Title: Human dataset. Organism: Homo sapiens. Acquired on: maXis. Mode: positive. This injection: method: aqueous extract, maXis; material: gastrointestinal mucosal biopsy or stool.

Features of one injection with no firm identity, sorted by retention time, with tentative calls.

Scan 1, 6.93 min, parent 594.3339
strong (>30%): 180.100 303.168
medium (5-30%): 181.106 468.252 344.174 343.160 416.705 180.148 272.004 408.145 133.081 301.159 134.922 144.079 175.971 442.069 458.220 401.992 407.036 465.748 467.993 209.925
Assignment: Best ion formula, uncertain: C33H45N4O6+. What was isolated is the M+1 isotope of that ion. Estimated probability 0.68.

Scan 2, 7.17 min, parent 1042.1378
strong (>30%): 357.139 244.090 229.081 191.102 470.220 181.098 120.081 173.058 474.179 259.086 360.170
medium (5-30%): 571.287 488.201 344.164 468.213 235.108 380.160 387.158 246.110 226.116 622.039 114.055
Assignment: By mass alone: 120.081 C8H10N+, 114.055 C5H8NO2+. Possible markers: 120.081 (phenylalanine immonium).

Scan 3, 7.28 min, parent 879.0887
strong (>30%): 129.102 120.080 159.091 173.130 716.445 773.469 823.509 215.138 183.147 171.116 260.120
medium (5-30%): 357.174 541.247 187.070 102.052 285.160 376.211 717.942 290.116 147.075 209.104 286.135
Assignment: By mass alone: 171.116 C13H15+, 147.075 C5H11N2O3+, 120.080 C8H10N+. Possible markers: 120.080 (phenylalanine immonium).

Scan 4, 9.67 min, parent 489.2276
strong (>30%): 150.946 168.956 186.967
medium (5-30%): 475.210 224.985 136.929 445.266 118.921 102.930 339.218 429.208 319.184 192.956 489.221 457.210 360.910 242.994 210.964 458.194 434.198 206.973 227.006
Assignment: Precursor loses C2H4O2 to 429.208.

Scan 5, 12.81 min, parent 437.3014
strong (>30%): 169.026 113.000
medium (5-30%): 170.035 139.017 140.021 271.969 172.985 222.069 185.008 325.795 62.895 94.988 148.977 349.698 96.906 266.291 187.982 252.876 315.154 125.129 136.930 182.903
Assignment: Tentative formulas, best first: C22H46O6P+ (score 0.32, explains 48%).

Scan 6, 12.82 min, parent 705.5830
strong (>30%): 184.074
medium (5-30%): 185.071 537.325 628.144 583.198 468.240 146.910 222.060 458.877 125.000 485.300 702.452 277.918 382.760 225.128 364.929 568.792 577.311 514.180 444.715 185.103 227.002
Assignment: A weak lead: SM 34:0;O2, C39H81N2O6P, [M+H]+. Estimated probability 0.56.
Peak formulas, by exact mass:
- 185.103 = C5H18N2O3P+
- 125.000 = C2H6O4P+
